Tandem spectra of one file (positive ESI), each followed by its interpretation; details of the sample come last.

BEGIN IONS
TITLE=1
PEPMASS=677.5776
263.239 9 C18H31O+
359.303 13
377.314 54
378.305 32 C23H40NO3+
379.307 11
395.322 47 C24H43O4+
396.321 13
397.341 15 C23H45N2O3+
413.337 17 C23H45N2O4+
677.581 100 precursor
END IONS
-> [M+H]+ of C41H76N2O5; a weak lead is CCCCCCCCC=CCCCCCCCC(=O)OC(C=CCCCCCCCC)CCCCCCC(=O)NC(CCCN)C(=O)O or something close to it. Retention 6.9 min.
Candidates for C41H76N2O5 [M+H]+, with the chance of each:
  CCCCCCCCC=CCCCCCCCC(=O)OC(C=CCCCCCCCC)CCCCCCC(=O)NC(CCCN)C(=O)O, p=24%
  none of these, p=76%

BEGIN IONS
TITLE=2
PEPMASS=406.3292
360.324 100 C22H43NNaO+ (loss of CH2O2)
361.330 21
362.334 3
406.328 48 precursor
END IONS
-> [M+Na]+ of C23H45NO3; a weak lead is 4-hydroxy-1-octadecylpyrrolidine-2-carboxylic acid, CCCCCCCCCCCCCCCCCCN1CC(O)CC1C(=O)O or something close to it. Retention 7.4 min.

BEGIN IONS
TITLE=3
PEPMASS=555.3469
187.059 1 C6H12NaO5+
211.133 6
212.135 1
239.163 4
357.189 11
358.191 2
385.221 6
409.292 20 C22H42NaO5+
410.296 5
555.351 100 precursor
END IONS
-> [M+Na]+ of C28H52O9; a weak lead is CCCCCCCCCC(CC(=O)O)OC(=O)CC(CCCCCCC)OC1OC(C)C(O)C(O)C1O or something close to it. Likely class: Fatty Acyls. Retention 6.4 min.
Candidates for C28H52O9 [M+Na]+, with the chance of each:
  CCCCCCCCCC(CC(=O)O)OC(=O)CC(CCCCCCC)OC1OC(C)C(O)C(O)C1O, p=40%
  CCCCCCCCCC(CC(=O)OC(CCCCCCC)CC(=O)O)OC1OC(C)C(O)C(O)C1O, p=15%
  none of these, p=45%

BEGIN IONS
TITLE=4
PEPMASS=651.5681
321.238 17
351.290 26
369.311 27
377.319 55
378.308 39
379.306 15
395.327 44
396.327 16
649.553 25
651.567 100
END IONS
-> Tentative formulas, best first: C39H75N2O5+ (score 0.59, explains 92%). The first would be C39H74N2O5 as [M+H]+. Under C39H75N2O5+: main product ions: 395.327 C23H43N2O3+, 377.319 C23H41N2O2+, 369.311 C21H41N2O3+, 321.238 C15H33N2O5+. Retention 6.1 min.

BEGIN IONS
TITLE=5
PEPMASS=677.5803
359.303 12
377.316 41 C23H41N2O2+
378.306 22 C23H40NO3+
379.307 13
395.325 47 C23H43N2O3+
396.327 20
397.337 16 C24H45O4+
413.338 10 C23H45N2O4+
674.378 8
677.582 100 precursor
END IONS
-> [M+H]+ of C41H76N2O5; a weak lead is CCCCCCCCC=CCCCCCCCC(=O)OC(C=CCCCCCCCC)CCCCCCC(=O)NC(CCCN)C(=O)O or something close to it. Retention 6.4 min.
Candidates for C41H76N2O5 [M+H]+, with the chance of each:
  CCCCCCCCC=CCCCCCCCC(=O)OC(C=CCCCCCCCC)CCCCCCC(=O)NC(CCCN)C(=O)O, p=24%
  none of these, p=76%

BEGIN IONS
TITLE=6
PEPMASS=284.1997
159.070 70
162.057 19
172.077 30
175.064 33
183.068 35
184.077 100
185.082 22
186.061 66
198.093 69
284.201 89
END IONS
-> Tentative formulas, best first: C19H26NO+ (score 0.38, explains 54%). Retention 5.0 min.

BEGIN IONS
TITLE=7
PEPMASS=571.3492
270.187 25 C18H24NO+
271.188 5
272.202 4 C18H26NO+
284.202 5 C19H26NO+
286.181 100 C18H24NO2+
287.186 22
288.194 15 C18H26NO2+
300.195 15 C19H26NO2+
301.198 4
END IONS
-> Ion formula probably C36H47N2O4+. This ion alone may not settle the call. Retention 4.8 min.

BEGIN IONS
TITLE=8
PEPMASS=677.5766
377.316 55
378.308 31
395.327 59 C23H43N2O3+
396.325 13
397.340 15 C23H45N2O3+
413.336 12 C23H45N2O4+
491.334 12
591.421 10
659.576 10 C41H75N2O4+ (loss of H2O)
677.579 100 precursor
END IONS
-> [M+H]+ of C41H76N2O5; a weak lead is CCCCCCCCC=CCCCCCCCC(=O)OC(C=CCCCCCCCC)CCCCCCC(=O)NC(CCCN)C(=O)O or something close to it. Retention 8.4 min.
Candidates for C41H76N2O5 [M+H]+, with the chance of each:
  CCCCCCCCC=CCCCCCCCC(=O)OC(C=CCCCCCCCC)CCCCCCC(=O)NC(CCCN)C(=O)O, p=27%
  none of these, p=73%

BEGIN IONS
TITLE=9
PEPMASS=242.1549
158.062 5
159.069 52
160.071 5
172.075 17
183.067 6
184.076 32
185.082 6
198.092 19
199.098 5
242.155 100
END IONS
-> Tentative formulas, best first: C16H20NO+ (score 0.93, explains 76%). The first would be C16H19NO as [M+H]+. Under C16H20NO+: main product ions: 198.092 C13H12NO+, 184.076 C12H10NO+, 172.075 C11H10NO+, 158.062 C10H8NO+. Retention 4.0 min.

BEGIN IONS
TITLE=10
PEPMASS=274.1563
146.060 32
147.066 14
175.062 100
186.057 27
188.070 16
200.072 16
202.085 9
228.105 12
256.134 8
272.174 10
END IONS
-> Tentative formulas, best first: C15H20N3O2+ (score 0.65, explains 58%). The first would be C15H19N3O2 as [M+H]+. Under C15H20N3O2+: assigned ions: 228.105 C14H14NO2+, 200.072 C12H10NO2+, 188.070 C11H10NO2+, 186.057 C11H8NO2+, 146.060 C9H8NO+. Retention 7.7 min.

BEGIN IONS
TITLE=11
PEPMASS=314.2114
146.060 11 C9H8NO+
147.069 4
175.064 38
176.070 8
186.057 10 C11H8NO2+
188.071 19 C11H10NO2+
189.077 5
214.091 3
312.198 8
314.213 100 precursor
END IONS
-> C20H28NO2+; most likely C20H27NO2 as [M+H]+. No structure assigned. Likely class: Quinolines and derivatives. Retention 6.8 min.
Candidates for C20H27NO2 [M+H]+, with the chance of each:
  1-hydroxy-2-[(Z)-undec-4-enyl]quinolin-4-one, CCCCCCC=CCCCc1cc(=O)c2ccccc2n1O, p=14%
  1-methoxy-3-methyl-2-[(E)-non-2-enyl]quinolin-4-one, CCCCCCC=CCc1c(C)c(=O)c2ccccc2n1OC, p=4%
  none of these, p=82%

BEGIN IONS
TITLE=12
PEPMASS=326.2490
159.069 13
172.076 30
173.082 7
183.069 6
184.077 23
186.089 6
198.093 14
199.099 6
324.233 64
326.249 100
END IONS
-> Tentative formulas, best first: C22H32NO+ (score 0.80, explains 79%). The first would be C22H31NO as [M+H]+. Under C22H32NO+: fragments: 198.093 C13H12NO+, 184.077 C12H10NO+, 172.076 C11H10NO+. Retention 6.0 min.

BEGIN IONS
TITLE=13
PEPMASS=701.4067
211.132 5
315.105 29
316.107 5
333.115 6
409.290 29 C22H42NaO5+
410.296 8
503.242 11
555.348 13 C28H52NaO9+
556.352 4
701.407 100 precursor
END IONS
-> [M+Na]+ of C34H62O13; a weak lead is CCCCCCCCCC(CC(=O)O)OC(=O)CC(CCCCCCC)OC1OC(C)C(O)C(O)C1OC1OC(C)C(O)C(O)C1O or something close to it. Likely class: Fatty Acyls. Retention 6.0 min.
Candidates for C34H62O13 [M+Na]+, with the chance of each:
  CCCCCCCCCC(CC(=O)O)OC(=O)CC(CCCCCCC)OC1OC(C)C(O)C(O)C1OC1OC(C)C(O)C(O)C1O, p=38%
  none of these, p=62%

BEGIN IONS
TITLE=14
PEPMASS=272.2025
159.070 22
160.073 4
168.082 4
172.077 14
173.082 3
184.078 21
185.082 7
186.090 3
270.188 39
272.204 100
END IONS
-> Tentatively 2-Nonylquinolin-4(1h)-One, CCCCCCCCCc1cc(=O)c2ccccc2[nH]1 (C18H25NO, [M+H]+). Retention 4.9 min.

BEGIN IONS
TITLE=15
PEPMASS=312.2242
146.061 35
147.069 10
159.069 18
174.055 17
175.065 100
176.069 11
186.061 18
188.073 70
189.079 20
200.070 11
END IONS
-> Likely calcium adduct ion: CaC16H34NO2+. Retention 5.7 min.

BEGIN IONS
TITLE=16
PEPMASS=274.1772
146.060 10 C9H8NO+
147.067 7
175.065 36
176.070 6
186.056 7
188.072 16 C11H10NO2+ (loss of C6H14)
189.074 2
202.090 3
272.174 9
274.181 100
END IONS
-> Ion formula probably C17H24NO2+. Retention 5.7 min.

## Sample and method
The study covers: Streptomyces cattleya RLe1, Streptomyces mobaraensis RLe3, Streptomyces albospinus RLe7, Streptomyces sp. RLe9
MS platform: micrOTOF-Q II
Study design: Endophytic actinobacteria from Lychnophora ericoides were grown alone and in co-culture with the pathogens Bacillus subtilis 3610 and Pseudomonas aeruginosa PAO1. Extracts were profiled by LC-MS/MS for molecular networking to find metabolites induced by the interaction.
Preparation in this study: Cultures extracted with MeOH/ACN; LC-MS/MS on micrOTOF-Q II.
Run details: treatment: co-culture with Pseudomonas aeruginosa PAO1; extract: MeOH/ACN; material: culture extract
Dataset: Endophytic actinobacteria L ericoides interacting with Pathogens Bs3610 and PAO1
Tags: Lychnophora ericoides, Actinobacteria, Endophytes, Streptomyces, Kitasatospora, Bacillus subtilis 3610
